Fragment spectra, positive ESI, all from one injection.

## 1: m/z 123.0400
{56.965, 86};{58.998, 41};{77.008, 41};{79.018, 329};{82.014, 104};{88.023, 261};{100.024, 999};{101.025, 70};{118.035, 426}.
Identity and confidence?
Likely magnesium adduct ion: MgC4H7N2O+. This scan alone may not settle the call. Observed at 0.2 min.

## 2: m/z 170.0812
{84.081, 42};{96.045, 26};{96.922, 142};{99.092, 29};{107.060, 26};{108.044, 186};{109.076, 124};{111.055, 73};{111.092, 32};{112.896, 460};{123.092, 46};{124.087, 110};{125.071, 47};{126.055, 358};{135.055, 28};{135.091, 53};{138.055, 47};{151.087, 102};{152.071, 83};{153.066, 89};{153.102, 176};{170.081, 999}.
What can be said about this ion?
The ion is C8H12NO3+. Another ion of the same compound would help confirm this. Observed at 0.3 min.

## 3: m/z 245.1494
{70.065, 106} = C4H8N+;{84.081, 289} = C5H10N+;{100.076, 118} = C5H10NO+;{101.060, 96} = C5H9O2+;{112.076, 102} = C6H10NO+;{116.071, 132} = C5H10NO2+;{118.086, 307} = C5H12NO2+;{128.071, 212} = C6H10NO2+;{130.086, 173} = C6H12NO2+;{143.081, 88} = C6H11N2O2+;{167.081, 93} = C8H11N2O2+;{171.149, 92} = C9H19N2O+;{181.097, 101} = C9H13N2O2+;{185.092, 335} = C8H13N2O3+;{191.082, 99};{199.107, 100} = C9H15N2O3+;{209.093, 192};{209.129, 94} = C11H17N2O2+;{227.103, 436};{227.138, 269} = C11H19N2O3+;{228.122, 281} = C11H18NO4+;{245.150, 999} = precursor.
Annotation?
C11H21N2O4+; most likely C11H20N2O4 as [M+H]+. No structure assigned. Observed at 0.3 min.
Candidates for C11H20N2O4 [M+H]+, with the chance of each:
- 6% CC(C)C(NC(=O)C(=O)CCCCN)C(=O)O (in silico)
- 4% 6-amino-2-(4-oxopentanoylamino)hexanoic acid, CC(=O)CCC(=O)NC(CCCCN)C(=O)O
- 4% 2-amino-6-(4-oxopentanoylamino)hexanoic acid, CC(=O)CCC(=O)NCCCCC(N)C(=O)O
- 86% none of these

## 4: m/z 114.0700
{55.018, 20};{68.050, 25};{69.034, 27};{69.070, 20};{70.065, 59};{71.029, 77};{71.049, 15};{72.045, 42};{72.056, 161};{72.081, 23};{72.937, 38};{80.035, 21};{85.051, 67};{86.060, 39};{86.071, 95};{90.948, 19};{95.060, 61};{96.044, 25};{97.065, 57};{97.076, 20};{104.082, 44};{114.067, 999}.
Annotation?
Formula: undetermined. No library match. Observed at 0.3 min.

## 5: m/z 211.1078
{70.065, 999} = C4H8N+;{81.033, 127} = C5H5O+;{84.081, 226} = C5H10N+;{86.096, 136} = C5H12N+;{96.044, 264} = C5H6NO+;{97.076, 150} = C5H9N2+;{109.076, 229} = C6H9N2+;{116.071, 247} = C5H10NO2+;{124.087, 189};{152.070, 136} = C8H10NO2+;{153.102, 140} = C8H13N2O+;{154.942, 222};{168.065, 132} = C8H10NO3+;{172.952, 943};{177.066, 271} = C9H9N2O2+;{177.102, 233};{190.964, 314};{194.081, 158} = C10H12NO3+;{195.076, 220} = C9H11N2O3+;{195.113, 799};{195.968, 134};{196.096, 218}.
What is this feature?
C10H15N2O3+; most likely C10H14N2O3 as [M+H]+. No structure assigned. Observed at 0.3 min.

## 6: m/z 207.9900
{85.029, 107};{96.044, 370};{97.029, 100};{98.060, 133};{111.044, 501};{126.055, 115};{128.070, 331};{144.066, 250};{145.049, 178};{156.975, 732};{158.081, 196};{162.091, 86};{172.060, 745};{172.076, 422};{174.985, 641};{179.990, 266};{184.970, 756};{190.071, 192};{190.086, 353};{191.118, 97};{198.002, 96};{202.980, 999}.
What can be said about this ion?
Low-mass fragments fit 85.029 C4H5O2+. Formula: undetermined. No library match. Observed at 0.3 min.

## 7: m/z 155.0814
{95.060, 420} = C5H7N2+;{96.044, 75} = C5H6NO+;{109.076, 101} = C6H9N2+;{110.060, 218} = C6H8NO+;{113.964, 57};{126.055, 43} = C6H8NO2+;{131.974, 43};{136.076, 62};{137.071, 999} = C7H9N2O+;{138.055, 90} = C7H8NO2+;{138.075, 50};{138.091, 146};{155.081, 479} = precursor.
Annotation?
The ion is C7H11N2O2+. This scan alone may not settle the call. Observed at 0.3 min.

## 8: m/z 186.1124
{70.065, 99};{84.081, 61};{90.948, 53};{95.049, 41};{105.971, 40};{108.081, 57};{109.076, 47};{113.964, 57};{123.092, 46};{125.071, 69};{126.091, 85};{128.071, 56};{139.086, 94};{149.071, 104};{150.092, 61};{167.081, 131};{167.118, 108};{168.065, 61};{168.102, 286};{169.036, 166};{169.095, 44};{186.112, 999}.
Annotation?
C9H16NO3+; most likely C9H15NO3 as [M+H]+. No structure assigned. Observed at 0.3 min.

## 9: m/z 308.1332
{84.079, 48};{96.043, 89};{100.074, 149};{101.058, 168};{111.042, 345};{112.074, 129};{128.070, 47} = C6H10NO2+;{136.076, 77} = C8H10NO+;{142.086, 55} = C7H12NO2+;{150.091, 76} = C9H12NO+;{172.060, 57} = C7H10NO4+;{178.086, 130} = C10H12NO2+;{196.097, 301} = C10H14NO3+;{244.117, 41} = C11H18NO5+;{254.102, 127} = C12H16NO5+;{272.113, 470} = C12H18NO6+;{290.123, 999} = C12H20NO7+;{291.126, 80};{308.134, 495} = precursor.
What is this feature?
Tentative composition C12H22NO8+. This scan alone may not settle the call. Observed at 0.3 min.

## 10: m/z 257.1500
{81.034, 79} = C5H5O+;{84.081, 137} = C5H10N+;{85.076, 79} = C4H9N2+;{86.096, 110} = C5H12N+;{98.060, 71} = C5H8NO+;{116.071, 64} = C5H10NO2+;{125.071, 71} = C6H9N2O+;{128.053, 258};{163.086, 81} = C9H11N2O+;{165.102, 609} = C9H13N2O+;{181.097, 97} = C9H13N2O2+;{193.097, 75} = C10H13N2O2+;{203.082, 66};{207.113, 102} = C11H15N2O2+;{221.094, 133};{221.129, 203} = C12H17N2O2+;{225.123, 332} = C11H17N2O3+;{239.103, 216};{239.139, 472} = C12H19N2O3+;{240.086, 145};{240.123, 83} = C12H18NO4+;{257.150, 999} = precursor.
What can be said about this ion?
C12H21N2O4+; most likely C12H20N2O4 as [M+H]+. No structure assigned. This scan alone may not settle the call. Observed at 0.4 min.

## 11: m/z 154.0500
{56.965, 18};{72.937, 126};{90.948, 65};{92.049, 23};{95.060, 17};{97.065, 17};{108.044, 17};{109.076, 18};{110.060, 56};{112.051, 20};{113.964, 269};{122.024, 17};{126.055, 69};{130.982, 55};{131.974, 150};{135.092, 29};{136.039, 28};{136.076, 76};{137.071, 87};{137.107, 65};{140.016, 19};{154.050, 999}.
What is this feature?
C7H8NO3+; most likely C7H7NO3 as [M+H]+. No structure assigned. Observed at 0.4 min.

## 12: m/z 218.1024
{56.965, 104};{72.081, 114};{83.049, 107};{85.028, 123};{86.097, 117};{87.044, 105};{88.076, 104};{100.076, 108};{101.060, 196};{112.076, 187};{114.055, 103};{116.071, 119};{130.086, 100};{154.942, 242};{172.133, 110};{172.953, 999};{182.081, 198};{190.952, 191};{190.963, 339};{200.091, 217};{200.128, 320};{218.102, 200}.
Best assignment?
Tentative composition C9H16NO5+. Observed at 0.4 min.

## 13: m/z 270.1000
{70.065, 240} = C4H8N+;{81.034, 147} = C5H5O+;{83.049, 89} = C5H7O+;{84.081, 160} = C5H10N+;{86.096, 58} = C5H12N+;{96.044, 267} = C5H6NO+;{97.029, 62} = C5H5O2+;{109.028, 105} = C6H5O2+;{125.023, 105} = C6H5O3+;{127.087, 218};{155.082, 135};{164.071, 182} = C9H10NO2+;{173.012, 58};{192.065, 286} = C10H10NO3+;{206.081, 107} = C11H12NO3+;{208.060, 62} = C10H10NO4+;{216.064, 105};{234.076, 149} = C12H12NO4+;{251.103, 130};{252.085, 337};{253.119, 163};{270.097, 999} = precursor.
Best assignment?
Tentative composition C12H16NO6+. Observed at 0.4 min.

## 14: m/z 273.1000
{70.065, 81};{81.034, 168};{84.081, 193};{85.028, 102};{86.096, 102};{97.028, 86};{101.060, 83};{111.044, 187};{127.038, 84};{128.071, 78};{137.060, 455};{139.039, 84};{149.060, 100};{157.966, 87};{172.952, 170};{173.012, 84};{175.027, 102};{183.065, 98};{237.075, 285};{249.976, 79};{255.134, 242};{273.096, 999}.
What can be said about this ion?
Low-mass fragments fit 139.039 C7H7O3+, 137.060 C8H9O2+, 128.071 C6H10NO2+, 111.044 C6H7O2+, 101.060 C5H9O2+, 97.028 C5H5O2+, 86.096 C5H12N+, 85.028 C4H5O2+, 84.081 C5H10N+, 81.034 C5H5O+, 70.065 C4H8N+. Commonly read as 86.096 (leucine or isoleucine immonium), 84.081 (lysine or pipecolate immonium), 70.065 (proline immonium), though other structures fit. Formula: undetermined. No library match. Observed at 0.4 min.

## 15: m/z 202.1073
{56.965, 492};{70.065, 304} = C4H8N+;{84.081, 400} = C5H10N+;{84.960, 271};{85.029, 576} = C4H5O2+;{86.096, 479} = C5H12N+;{95.049, 168} = C6H7O+;{98.096, 319} = C6H12N+;{101.060, 293} = C5H9O2+;{111.044, 171} = C6H7O2+;{112.076, 284} = C6H10NO+;{130.086, 705} = C6H12NO2+;{137.060, 166} = C8H9O2+;{138.055, 480} = C7H8NO2+;{146.961, 281};{148.977, 434};{171.063, 318};{175.028, 999};{178.970, 301};{184.097, 397} = C9H14NO3+;{193.038, 414};{202.106, 268} = precursor.
Which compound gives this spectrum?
C9H16NO4+; most likely C9H15NO4 as [M+H]+. No structure assigned. Observed at 0.4 min.

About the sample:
Species: Homo sapiens
Acquired on: Q Exactive
Study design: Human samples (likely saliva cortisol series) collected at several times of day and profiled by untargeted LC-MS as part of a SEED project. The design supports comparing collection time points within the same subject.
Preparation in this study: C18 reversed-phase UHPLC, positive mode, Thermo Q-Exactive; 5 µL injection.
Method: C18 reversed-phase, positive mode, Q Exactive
Time: 10:00
Data set: SEED - - part 1 Jan 2018
